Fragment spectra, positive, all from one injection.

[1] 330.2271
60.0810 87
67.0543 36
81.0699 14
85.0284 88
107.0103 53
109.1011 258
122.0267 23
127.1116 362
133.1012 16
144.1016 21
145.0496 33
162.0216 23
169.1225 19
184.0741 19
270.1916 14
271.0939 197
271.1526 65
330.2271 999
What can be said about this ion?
C17H32NO5+; most likely C17H31NO5 as [M+H]+. No structure assigned. Confidence 0.86. Observed at 11.5 min.
Assigned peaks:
  330.2271 C17H32NO5+ (precursor)
  169.1225 C10H17O2+
  145.0496 C6H9O4+
  144.1016 C7H14NO2+
  133.1012 C10H13+
  127.1116 C8H15O+
  109.1011 C8H13+
  85.0284 C4H5O2+
  67.0543 C5H7+
  60.0810 C3H10N+

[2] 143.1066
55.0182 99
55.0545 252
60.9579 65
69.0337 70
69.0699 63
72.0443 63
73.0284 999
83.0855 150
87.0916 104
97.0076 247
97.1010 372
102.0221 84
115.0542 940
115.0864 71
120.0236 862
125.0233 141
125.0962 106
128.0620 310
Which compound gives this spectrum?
Composition C8H15O2+; not identified further. May be an in-source fragment. Observed at 11.1 min.

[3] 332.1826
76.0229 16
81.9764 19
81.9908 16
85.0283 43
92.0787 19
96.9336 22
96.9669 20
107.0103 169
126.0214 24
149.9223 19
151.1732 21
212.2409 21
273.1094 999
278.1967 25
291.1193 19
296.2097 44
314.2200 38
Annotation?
A weak lead: CAR 10:3, C17H27NO4, [M+Na]+. This ion alone may not settle the call. Confidence 0.60. Observed at 11.7 min.
Assigned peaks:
  273.1094 C14H18NaO4+ (loss of C3H9N)
  107.0103 C4H4NaO2+
  85.0283 C4H5O2+

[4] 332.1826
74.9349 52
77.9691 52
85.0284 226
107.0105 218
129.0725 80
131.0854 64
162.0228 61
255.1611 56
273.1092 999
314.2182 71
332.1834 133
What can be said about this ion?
Tentative composition C17H27NNaO4+. Likely class: Fatty Acyls. Confidence 0.77. Observed at 11.6 min.
Assigned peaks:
  332.1834 C17H27NNaO4+ (precursor)
  273.1092 C14H18NaO4+ (loss of C3H9N)
  131.0854 C10H11+
  107.0105 C4H4NaO2+
  85.0284 C4H5O2+

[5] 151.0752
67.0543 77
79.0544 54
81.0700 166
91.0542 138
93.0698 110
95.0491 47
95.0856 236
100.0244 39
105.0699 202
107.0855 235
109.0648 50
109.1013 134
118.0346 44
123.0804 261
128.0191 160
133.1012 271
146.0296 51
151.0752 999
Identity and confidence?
Composition C9H11O2+; not identified further. Confidence 1.00. Observed at 11.6 min.
Assigned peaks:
  151.0752 C9H11O2+ (precursor)
  123.0804 C8H11O+ (loss of CO)
  109.0648 C7H9O+ (loss of C2H2O)
  107.0855 C8H11+ (loss of CO2)
  105.0699 C8H9+ (loss of CH2O2)
  95.0856 C7H11+ (loss of C2O2)
  95.0491 C6H7O+ (loss of C3H4O)
  93.0698 C7H9+ (loss of C2H2O2)
  91.0542 C7H7+ (loss of C2H4O2)
  81.0700 C6H9+ (loss of C3H2O2)
  79.0544 C6H7+ (loss of C3H4O2)
  67.0543 C5H7+ (loss of C4H4O2)

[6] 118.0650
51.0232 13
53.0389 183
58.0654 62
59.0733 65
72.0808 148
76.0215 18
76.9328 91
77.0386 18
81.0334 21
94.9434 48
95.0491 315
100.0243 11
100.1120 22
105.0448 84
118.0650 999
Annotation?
Composition C8H8N+; not identified further. Observed at 11.6 min.

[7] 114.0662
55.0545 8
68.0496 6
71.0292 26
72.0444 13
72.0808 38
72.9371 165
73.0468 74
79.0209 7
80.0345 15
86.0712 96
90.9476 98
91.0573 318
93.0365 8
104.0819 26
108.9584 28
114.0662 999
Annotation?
Tentative composition C4H8N3O+. The call may need more than this one scan. Observed at 11.2 min.

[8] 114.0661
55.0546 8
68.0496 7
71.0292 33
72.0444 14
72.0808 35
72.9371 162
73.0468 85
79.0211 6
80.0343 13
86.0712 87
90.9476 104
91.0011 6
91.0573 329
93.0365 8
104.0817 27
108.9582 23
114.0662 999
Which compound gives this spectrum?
Tentative composition C4H8N3O+. The call may need more than this one scan. Observed at 11.3 min.

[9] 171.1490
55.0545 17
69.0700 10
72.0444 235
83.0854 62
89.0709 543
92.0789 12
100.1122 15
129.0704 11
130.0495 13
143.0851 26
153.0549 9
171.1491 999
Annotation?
C9H19N2O+; most likely C9H18N2O as [M+H]+. No structure assigned. Confidence 0.89. Observed at 11.3 min.
Ranked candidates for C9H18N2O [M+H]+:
  0.28 3-Cyclohexyl-1,1-dimethylurea, CN(C)C(=O)NC1CCCCC1
  0.72 something else
Assigned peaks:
  171.1491 C9H19N2O+ (precursor)
  89.0709 C3H9N2O+ (loss of C6H10)
  83.0854 C6H11+ (loss of C3H8N2O)
  72.0444 C3H6NO+ (loss of C6H13N)

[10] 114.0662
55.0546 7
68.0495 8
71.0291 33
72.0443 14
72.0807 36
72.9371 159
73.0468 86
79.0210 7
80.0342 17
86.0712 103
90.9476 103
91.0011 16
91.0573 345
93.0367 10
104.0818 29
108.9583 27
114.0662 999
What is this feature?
Tentative composition C4H8N3O+. The call may need more than this one scan. Observed at 11.7 min.

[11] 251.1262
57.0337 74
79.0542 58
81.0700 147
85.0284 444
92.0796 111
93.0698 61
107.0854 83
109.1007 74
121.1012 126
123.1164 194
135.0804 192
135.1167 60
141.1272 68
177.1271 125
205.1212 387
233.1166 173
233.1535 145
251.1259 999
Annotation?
Neutral losses: H2O to 233.1166, CH2O2 to 205.1212, C2H2O3 to 177.1271. Small ions: 141.1272 C9H17O+, 135.1167 C10H15+, 135.0804 C9H11O+, 123.1164 C9H15+, 121.1012 C9H13+, 109.1007 C8H13+, 107.0854 C8H11+, 93.0698 C7H9+, 85.0284 C4H5O2+, 81.0700 C6H9+, 79.0542 C6H7+, 57.0337 C3H5O+. No confident formula. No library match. Observed at 11.6 min.

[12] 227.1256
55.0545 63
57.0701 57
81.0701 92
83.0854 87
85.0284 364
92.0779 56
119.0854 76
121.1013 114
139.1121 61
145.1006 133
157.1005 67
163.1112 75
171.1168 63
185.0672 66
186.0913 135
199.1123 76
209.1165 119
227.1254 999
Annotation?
Small ions: 163.1112 C11H15O+, 83.0854 C6H11+, 57.0701 C4H9+, 55.0545 C4H7+. No confident formula. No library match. Observed at 11.2 min.

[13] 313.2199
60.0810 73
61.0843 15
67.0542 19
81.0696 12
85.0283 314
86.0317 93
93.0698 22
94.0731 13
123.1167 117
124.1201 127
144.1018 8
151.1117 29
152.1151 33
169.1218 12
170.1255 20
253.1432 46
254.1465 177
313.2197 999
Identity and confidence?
A weak lead: CAR 10:2, C17H29NO4, [M+H]+. What was isolated is the M+1 isotope of that ion. Confidence 0.55. Observed at 11.5 min.

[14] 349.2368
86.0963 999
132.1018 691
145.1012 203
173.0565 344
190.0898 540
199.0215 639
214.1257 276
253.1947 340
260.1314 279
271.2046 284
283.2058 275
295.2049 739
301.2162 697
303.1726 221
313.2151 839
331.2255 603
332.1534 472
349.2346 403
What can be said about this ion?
Neutral losses: H2O to 331.2255, 2 H2O to 313.2151, 3 H2O to 295.2049. Small ions: 145.1012 C11H13+, 132.1018 C6H14NO2+, 86.0963 C5H12N+. No confident formula. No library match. Observed at 11.2 min.

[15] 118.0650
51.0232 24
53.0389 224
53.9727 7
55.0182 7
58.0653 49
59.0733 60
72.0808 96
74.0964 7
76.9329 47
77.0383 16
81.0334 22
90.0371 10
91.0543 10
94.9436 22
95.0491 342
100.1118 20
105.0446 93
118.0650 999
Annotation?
Composition C8H8N+; not identified further. Observed at 11.0 min.

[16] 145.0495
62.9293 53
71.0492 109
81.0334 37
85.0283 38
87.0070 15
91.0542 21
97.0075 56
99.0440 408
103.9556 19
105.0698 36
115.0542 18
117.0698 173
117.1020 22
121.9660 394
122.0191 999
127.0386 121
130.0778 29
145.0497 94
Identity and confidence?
Composition C6H9O4+; not identified further. Much of the strong signal is not assigned to this ion. Observed at 11.4 min.

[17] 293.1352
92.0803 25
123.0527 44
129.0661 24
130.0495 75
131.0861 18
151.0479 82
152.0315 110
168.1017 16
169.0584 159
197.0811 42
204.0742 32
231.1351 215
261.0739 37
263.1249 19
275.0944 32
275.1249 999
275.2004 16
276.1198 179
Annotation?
Neutral losses: H2O to 275.1249. Small ions: 130.0495 C5H8NO3+. No confident formula. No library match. Observed at 11.1 min.

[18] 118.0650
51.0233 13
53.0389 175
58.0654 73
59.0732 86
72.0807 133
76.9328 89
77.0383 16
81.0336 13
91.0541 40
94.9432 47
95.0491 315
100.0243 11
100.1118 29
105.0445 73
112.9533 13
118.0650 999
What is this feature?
Composition C8H8N+; not identified further. Observed at 11.4 min.

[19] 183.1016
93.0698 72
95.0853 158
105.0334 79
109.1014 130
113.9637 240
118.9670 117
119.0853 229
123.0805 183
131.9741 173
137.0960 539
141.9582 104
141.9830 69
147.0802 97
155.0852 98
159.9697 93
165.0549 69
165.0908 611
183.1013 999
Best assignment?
C10H15O3+; most likely C10H14O3 as [M+H]+. No structure assigned. Confidence 0.90. Observed at 11.6 min.
Assigned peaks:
  183.1013 C10H15O3+ (precursor)
  165.0908 C10H13O2+ (loss of H2O)
  147.0802 C10H11O+ (loss of 2 H2O)
  137.0960 C9H13O+ (loss of CH2O2)
  123.0805 C8H11O+ (loss of C2H4O2)
  119.0853 C9H11+ (loss of CH2O2 + H2O)
  109.1014 C8H13+ (loss of C2H2O3)
  105.0334 C7H5O+ (loss of C3H10O2)
  95.0853 C7H11+ (loss of C3H4O3)
  93.0698 C7H9+ (loss of C3H6O3)

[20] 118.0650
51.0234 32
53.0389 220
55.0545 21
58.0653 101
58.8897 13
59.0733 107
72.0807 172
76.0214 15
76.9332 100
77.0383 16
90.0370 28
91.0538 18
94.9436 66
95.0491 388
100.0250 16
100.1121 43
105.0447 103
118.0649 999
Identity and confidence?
Composition C8H8N+; not identified further. Observed at 11.7 min.

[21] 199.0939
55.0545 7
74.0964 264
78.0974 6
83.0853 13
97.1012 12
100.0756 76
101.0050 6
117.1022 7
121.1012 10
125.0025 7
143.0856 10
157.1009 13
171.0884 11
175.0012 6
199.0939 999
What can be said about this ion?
Tentative composition C8H16NaO4+. This ion alone may not settle the call. Observed at 11.5 min.

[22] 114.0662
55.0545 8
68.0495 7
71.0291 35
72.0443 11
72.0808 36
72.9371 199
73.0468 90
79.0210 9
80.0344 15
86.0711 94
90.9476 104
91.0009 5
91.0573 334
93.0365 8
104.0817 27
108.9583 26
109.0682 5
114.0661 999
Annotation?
Tentative composition C4H8N3O+. The call may need more than this one scan. Observed at 11.8 min.

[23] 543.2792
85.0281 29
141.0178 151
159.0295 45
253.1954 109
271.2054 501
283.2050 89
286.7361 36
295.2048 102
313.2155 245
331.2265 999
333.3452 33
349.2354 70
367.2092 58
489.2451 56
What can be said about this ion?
C27H43O11+; most likely C27H42O11 as [M+H]+. No structure assigned. Likely class: Steroids and steroid derivatives. Confidence 0.81. Observed at 11.4 min.
Ranked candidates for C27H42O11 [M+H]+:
  0.49 Cortolone-3-glucuronide, CC12CC(OC3OC(C(=O)O)C(O)C(O)C3O)CCC1CCC1C2C(=O)CC2(C)C1CCC2(O)C(O)CO
  0.12 CC12CCC(OC3OC(C(=O)O)C(O)C(O)C3O)CC1CCC1C2C(=O)CC2(C)C1CCC2(O)C(O)CO
  0.39 something else
Assigned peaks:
  331.2265 C21H31O3+
  313.2155 C21H29O2+
  295.2048 C21H27O+
  283.2050 C20H27O+
  271.2054 C19H27O+
  253.1954 C19H25+
  159.0295 C6H7O5+
  141.0178 C6H5O4+

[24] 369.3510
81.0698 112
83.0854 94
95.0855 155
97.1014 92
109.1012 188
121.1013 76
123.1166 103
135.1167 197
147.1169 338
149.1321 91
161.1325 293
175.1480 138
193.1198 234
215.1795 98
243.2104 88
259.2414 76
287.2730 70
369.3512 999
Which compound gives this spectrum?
[M+H-H2O]+ of C27H46O; a weak lead is Cholesterol, CC(C)CCCC(C)C1CCC2C3CC=C4CC(O)CCC4(C)C3CCC12C or something close to it. Likely class: Steroids and steroid derivatives. Confidence 0.60. Observed at 11.4 min.
Ranked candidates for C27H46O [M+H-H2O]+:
  0.30 Cholesterol, CC(C)CCCC(C)C1CCC2C3CC=C4CC(O)CCC4(C)C3CCC12C
  0.70 something else
Assigned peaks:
  369.3512 C27H45+ (precursor)
  287.2730 C21H35+ (loss of C6H10)
  259.2414 C19H31+
  243.2104 C18H27+
  215.1795 C16H23+
  175.1480 C13H19+
  161.1325 C12H17+
  149.1321 C11H17+
  147.1169 C11H15+
  135.1167 C10H15+
  123.1166 C9H15+
  121.1013 C9H13+
  109.1012 C8H13+
  97.1014 C7H13+
  95.0855 C7H11+
  83.0854 C6H11+
  81.0698 C6H9+

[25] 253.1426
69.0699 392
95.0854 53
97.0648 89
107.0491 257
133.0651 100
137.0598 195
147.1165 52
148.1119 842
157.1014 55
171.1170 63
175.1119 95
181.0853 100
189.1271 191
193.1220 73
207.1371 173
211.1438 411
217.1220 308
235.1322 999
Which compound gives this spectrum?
Tentative composition C14H21O4+. Confidence 0.57. Observed at 11.1 min.
Assigned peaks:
  235.1322 C14H19O3+ (loss of H2O)
  217.1220 C14H17O2+ (loss of 2 H2O)
  207.1371 C13H19O2+ (loss of CH2O2)
  193.1220 C12H17O2+ (loss of C2H4O2)
  189.1271 C13H17O+ (loss of CH2O2 + H2O)
  181.0853 C10H13O3+ (loss of C4H8O)
  175.1119 C12H15O+ (loss of C2H6O3)
  171.1170 C13H15+ (loss of CH6O4)
  157.1014 C12H13+ (loss of C2H8O4)
  147.1165 C11H15+
  137.0598 C8H9O2+
  133.0651 C9H9O+
  107.0491 C7H7O+
  97.0648 C6H9O+
  95.0854 C7H11+
  69.0699 C5H9+

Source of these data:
Source: Homo sapiens
Method: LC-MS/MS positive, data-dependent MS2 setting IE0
Treatment: smokers
Material: urine
Project: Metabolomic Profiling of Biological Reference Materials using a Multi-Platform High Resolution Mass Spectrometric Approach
